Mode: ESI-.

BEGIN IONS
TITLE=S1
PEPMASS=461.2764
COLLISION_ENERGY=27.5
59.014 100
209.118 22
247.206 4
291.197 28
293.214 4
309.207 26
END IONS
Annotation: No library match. Formula candidates: C24H37N4O5- (94% of fragment height). Low-mass fragments fit 59.014 C2H3O2-.

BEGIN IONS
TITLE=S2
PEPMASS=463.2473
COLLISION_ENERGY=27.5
78.959 10 O3P-
110.985 12 CH4O4P-
167.011 12 C4H8O5P-
171.103 34 C9H15O3-
185.022 8 C4H10O6P-
195.139 11 C12H19O2-
277.217 55 C18H29O2- (loss of C4H11O6P)
295.228 88 C18H31O3- (loss of C4H9O5P)
463.247 100 precursor
END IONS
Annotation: Ion C22H40O8P-, likely [M-H]- of C22H41O8P; structure open. Likely class: Glycerophospholipids. (p = 0.82).
Candidates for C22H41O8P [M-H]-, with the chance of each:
- CCCCCC1OC1CC=CCCCCCCCC(=O)OCC(O)COP(=O)(O)OC (in silico): 0.17
- CCCCCC(O)C=CC=CCCCCCCCC(=O)OC(CO)COP(=O)(O)OC (in silico): 0.03
- something else: 0.80

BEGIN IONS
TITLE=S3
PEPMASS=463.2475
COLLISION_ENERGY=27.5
78.959 9 O3P-
110.985 11 CH4O4P-
167.011 10 C4H8O5P-
171.103 34 C9H15O3-
185.022 7 C4H10O6P-
195.139 15 C12H19O2-
277.217 62 C18H29O2- (loss of C4H11O6P)
295.228 79 C18H31O3- (loss of C4H9O5P)
463.247 100 precursor
END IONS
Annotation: Ion C22H40O8P-, likely [M-H]- of C22H41O8P; structure open. (p = 0.82).
Candidates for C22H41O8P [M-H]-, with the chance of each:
- CCCCCC1OC1CC=CCCCCCCCC(=O)OCC(O)COP(=O)(O)OC (in silico): 0.17
- CCCCCC(O)C=CC=CCCCCCCCC(=O)OC(CO)COP(=O)(O)OC (in silico): 0.03
- something else: 0.80

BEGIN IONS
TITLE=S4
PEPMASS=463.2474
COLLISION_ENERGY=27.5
110.985 6 CH4O4P-
185.022 5 C4H10O6P-
195.139 32 C12H19O2-
277.218 29 C18H29O2- (loss of C4H11O6P)
295.228 100 C18H31O3- (loss of C4H9O5P)
463.248 68 precursor
END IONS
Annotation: Ion C22H40O8P-, likely [M-H]- of C22H41O8P; structure open. Likely class: Glycerophospholipids. (p = 0.84).
Candidates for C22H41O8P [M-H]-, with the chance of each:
- CCCCCC1OC1CC=CCCCCCCCC(=O)OCC(O)COP(=O)(O)OC (in silico): 0.17
- CCCCCC(O)C=CC=CCCCCCCCC(=O)OC(CO)COP(=O)(O)OC (in silico): 0.03
- something else: 0.80

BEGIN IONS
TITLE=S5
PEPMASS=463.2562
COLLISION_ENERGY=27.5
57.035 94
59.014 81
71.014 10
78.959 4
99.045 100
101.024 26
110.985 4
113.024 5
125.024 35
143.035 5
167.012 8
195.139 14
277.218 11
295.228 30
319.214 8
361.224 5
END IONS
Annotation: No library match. Formula candidates: C23H35N4O6- (87% of fragment height). Low-mass fragments fit 125.024 C6H5O3-, 101.024 C4H5O3-, 99.045 C5H7O2-, 71.014 C3H3O2-, 59.014 C2H3O2-, 57.035 C3H5O-.

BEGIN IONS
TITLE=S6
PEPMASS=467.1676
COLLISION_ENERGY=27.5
57.035 13 C3H5O-
59.014 22 C2H3O2-
99.045 18 C5H7O2-
101.024 7 C4H5O3-
161.046 7 C6H9O5-
161.072 11 C9H9N2O-
175.088 14 C10H11N2O-
189.067 87 C10H9N2O2-
201.104 6 C12H13N2O-
203.083 30 C11H11N2O2-
203.119 12 C12H15N2O-
229.099 25 C13H13N2O2-
305.115 28 C15H17N2O5- (loss of C6H10O5)
323.125 100 C15H19N2O6- (loss of C6H8O4)
365.136 9 C17H21N2O7- (loss of C4H6O3)
END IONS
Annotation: Ion formula probably C21H27N2O10-. (p = 0.63).

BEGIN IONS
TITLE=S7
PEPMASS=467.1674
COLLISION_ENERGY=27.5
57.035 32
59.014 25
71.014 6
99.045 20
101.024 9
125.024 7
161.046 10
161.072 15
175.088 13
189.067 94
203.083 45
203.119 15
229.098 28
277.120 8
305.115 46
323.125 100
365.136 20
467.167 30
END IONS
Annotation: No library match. Formula candidates: C21H27N2O10- (100% of fragment height). If right, neutral C21H28N2O10, [M-H]-. Assuming C21H27N2O10-: assigned ions: 365.136 C17H21N2O7-, 323.125 C15H19N2O6-, 305.115 C15H17N2O5-, 277.120 C14H17N2O4-, 229.098 C13H13N2O2-, 203.119 C12H15N2O-, 203.083 C11H11N2O2-, 189.067 C10H9N2O2-, 175.088 C10H11N2O-, 161.072 C9H9N2O-, 161.046 C6H9O5-, 125.024 C6H5O3-, 101.024 C4H5O3-, 99.045 C5H7O2-, 71.014 C3H3O2-, 59.014 C2H3O2-, 57.035 C3H5O-. Losses from the precursor: C6H10O5 to 305.115.

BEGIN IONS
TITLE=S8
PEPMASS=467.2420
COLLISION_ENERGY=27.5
152.996 17 C3H6O5P-
239.202 100 C15H27O2-
467.241 62 precursor
END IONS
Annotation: Tentatively the lipid LPG 15:1 (C21H41O9P, [M-H]-). (p = 0.53).

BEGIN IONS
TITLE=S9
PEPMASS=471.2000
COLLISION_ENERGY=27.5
57.035 97 C3H5O-
59.014 89 C2H3O2-
73.102 5 C5H13-
99.045 91 C5H7O2-
101.024 31 C4H5O3-
113.025 7 C5H5O3-
125.024 31 C6H5O3-
291.179 9
333.191 29 C16H29O7- (loss of C4H7ClO3)
435.224 100 C20H35O10- (loss of HCl)
450.459 6
465.880 7
END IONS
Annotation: Ion formula probably C20H36ClO10-. (p = 0.56).
Candidates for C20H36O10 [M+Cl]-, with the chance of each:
- CCCCCC(CC)OC1OC(COC(=O)CC(C)(O)CC(=O)O)C(O)C(O)C1O: 0.16
- something else: 0.84

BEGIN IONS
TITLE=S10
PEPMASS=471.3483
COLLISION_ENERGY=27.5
55.019 7 C3H3O-
57.035 9 C3H5O-
62.931 1
71.050 1 C4H7O-
73.029 2 C3H5O2-
83.050 1 C5H7O-
85.029 1 C4H5O2-
98.037 1
137.096 1
188.105 1
211.099 1 C11H15O4-
235.261 1
269.204 1
312.197 1
325.380 1
402.904 1
457.888 1
471.349 100 precursor
END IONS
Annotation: Ion formula probably C30H47O4-. (p = 0.81).

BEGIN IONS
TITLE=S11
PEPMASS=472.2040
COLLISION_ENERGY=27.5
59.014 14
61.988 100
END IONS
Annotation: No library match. Formula candidates: C18H34NO13- (81% of fragment height). Low-mass fragments fit 59.014 C2H3O2-.

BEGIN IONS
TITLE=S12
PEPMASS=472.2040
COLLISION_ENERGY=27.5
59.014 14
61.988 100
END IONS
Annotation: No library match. Formula candidates: C18H34NO13- (81% of fragment height). Low-mass fragments fit 59.014 C2H3O2-.

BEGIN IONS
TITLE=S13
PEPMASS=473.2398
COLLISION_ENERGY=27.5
59.014 100 C2H3O2-
61.988 5
268.039 9
269.046 6
413.218 12 C21H33O8- (loss of C2H4O2)
END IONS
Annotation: Ion formula probably C23H37O10-. (p = 0.51).

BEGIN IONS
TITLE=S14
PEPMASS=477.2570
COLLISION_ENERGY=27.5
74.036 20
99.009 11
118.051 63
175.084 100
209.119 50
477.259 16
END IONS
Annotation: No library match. Formula candidates: C20H37N4O9- (84% of fragment height). Low-mass fragments fit 118.051 C4H8NO3-, 99.009 C4H3O3-.

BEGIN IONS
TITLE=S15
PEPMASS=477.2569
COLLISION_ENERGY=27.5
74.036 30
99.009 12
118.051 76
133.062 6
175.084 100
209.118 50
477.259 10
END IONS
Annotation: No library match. Formula candidates: C20H37N4O9- (98% of fragment height). Low-mass fragments fit 118.051 C4H8NO3-, 99.009 C4H3O3-.

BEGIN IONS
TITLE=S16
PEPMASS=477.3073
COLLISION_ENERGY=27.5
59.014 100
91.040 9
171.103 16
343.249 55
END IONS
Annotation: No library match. Formula candidates: C25H41N4O5- (76% of fragment height). Low-mass fragments fit 171.103 C9H15O3-, 91.040 C3H7O3-, 59.014 C2H3O2-.

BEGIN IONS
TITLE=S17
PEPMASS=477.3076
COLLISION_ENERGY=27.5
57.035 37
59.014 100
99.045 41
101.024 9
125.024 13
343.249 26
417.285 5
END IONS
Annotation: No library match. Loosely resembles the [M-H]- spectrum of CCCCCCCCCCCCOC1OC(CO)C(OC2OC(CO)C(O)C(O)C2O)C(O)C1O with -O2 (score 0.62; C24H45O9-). Formula candidates: C24H45O9- (88% of fragment height); C25H41N4O5- (93% of fragment height). Assuming C24H45O9-: main product ions: 343.249 C19H35O5-, 125.024 C6H5O3-, 101.024 C4H5O3-, 99.045 C5H7O2-, 59.014 C2H3O2-, 57.035 C3H5O-.

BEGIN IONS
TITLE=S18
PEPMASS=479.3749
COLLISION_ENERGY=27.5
71.050 7 C4H7O-
109.066 7 C7H9O-
122.037 4
123.045 13 C7H7O2-
127.076 15 C7H11O2-
136.053 24 C8H8O2-•
137.061 100 C8H9O2-
151.076 21 C9H11O2-
153.056 4 C8H9O3-
155.071 5 C8H11O3-
165.092 12 C10H13O2-
193.087 17 C11H13O3-
281.285 6 C19H37O- (loss of C10H14O4)
323.295 5
341.306 59 C21H41O3- (loss of C8H10O2)
419.354 81 C27H47O3- (loss of C2H4O2)
479.374 13 precursor
END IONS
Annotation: Ion formula probably C29H51O5-. (p = 0.81).

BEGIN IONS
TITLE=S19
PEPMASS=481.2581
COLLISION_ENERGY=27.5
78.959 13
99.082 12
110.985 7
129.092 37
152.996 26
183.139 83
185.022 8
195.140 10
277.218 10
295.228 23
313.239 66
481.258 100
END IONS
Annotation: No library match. Formula candidates: C22H42O9P- (86% of fragment height). If right, neutral C22H43O9P, [M-H]-. Assuming C22H42O9P-: fragments: 313.239 C18H33O4-, 295.228 C18H31O3-, 277.218 C18H29O2-, 195.140 C12H19O2-, 185.022 C4H10O6P-, 183.139 C11H19O2-, 152.996 C3H6O5P-, 129.092 C7H13O2-, 110.985 CH4O4P-, 99.082 C6H11O-, 78.959 O3P-.

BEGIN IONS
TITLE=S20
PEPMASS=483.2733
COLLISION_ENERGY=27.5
152.996 9 C3H6O5P-
255.233 100 C16H31O2-
483.273 46 precursor
END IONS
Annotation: Tentatively the lipid LPG 16:0 (C22H45O9P, [M-H]-). (p = 0.65).

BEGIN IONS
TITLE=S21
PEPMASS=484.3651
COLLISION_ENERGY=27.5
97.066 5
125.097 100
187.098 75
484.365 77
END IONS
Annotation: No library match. Formula candidates: C27H50NO6- (100% of fragment height). Assuming C27H50NO6-: assigned ions: 187.098 C9H15O4-, 125.097 C8H13O-, 97.066 C6H9O-.

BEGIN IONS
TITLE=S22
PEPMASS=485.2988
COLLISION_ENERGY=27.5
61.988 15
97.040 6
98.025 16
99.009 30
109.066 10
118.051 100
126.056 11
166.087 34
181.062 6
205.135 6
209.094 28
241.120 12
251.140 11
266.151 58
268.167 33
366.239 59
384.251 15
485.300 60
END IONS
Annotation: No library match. Formula candidates: C23H41N4O7- (100% of fragment height). Low-mass fragments fit 126.056 C6H8NO2-, 118.051 C4H8NO3-, 99.009 C4H3O3-, 98.025 C4H4NO2-, 97.040 C4H5N2O-.

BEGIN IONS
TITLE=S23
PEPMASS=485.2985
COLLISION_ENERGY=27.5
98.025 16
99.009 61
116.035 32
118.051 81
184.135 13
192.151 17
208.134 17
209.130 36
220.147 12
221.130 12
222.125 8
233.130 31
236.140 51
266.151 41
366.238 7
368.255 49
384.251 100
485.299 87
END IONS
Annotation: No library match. Formula candidates: C23H41N4O7- (98% of fragment height). Low-mass fragments fit 118.051 C4H8NO3-, 116.035 C4H6NO3-, 99.009 C4H3O3-, 98.025 C4H4NO2-.

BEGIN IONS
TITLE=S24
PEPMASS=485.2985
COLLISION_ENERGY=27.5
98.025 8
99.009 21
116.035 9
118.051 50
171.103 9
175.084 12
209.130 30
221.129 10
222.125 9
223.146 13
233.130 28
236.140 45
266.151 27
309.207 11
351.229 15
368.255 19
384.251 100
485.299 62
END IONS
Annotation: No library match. Formula candidates: C23H41N4O7- (100% of fragment height). Low-mass fragments fit 171.103 C9H15O3-, 118.051 C4H8NO3-, 116.035 C4H6NO3-, 99.009 C4H3O3-, 98.025 C4H4NO2-.

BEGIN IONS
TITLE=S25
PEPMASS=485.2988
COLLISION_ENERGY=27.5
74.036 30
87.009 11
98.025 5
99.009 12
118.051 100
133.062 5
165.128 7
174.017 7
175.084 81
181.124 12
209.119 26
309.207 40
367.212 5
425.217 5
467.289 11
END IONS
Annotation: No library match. Formula candidates: C23H41N4O7- (98% of fragment height). Losses from the precursor: H2O to 467.289. Low-mass fragments fit 118.051 C4H8NO3-, 99.009 C4H3O3-, 98.025 C4H4NO2-, 87.009 C3H3O3-.

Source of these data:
Species named by the depositors: Astragalus membranaceus
Instrument: Q Exactive
Data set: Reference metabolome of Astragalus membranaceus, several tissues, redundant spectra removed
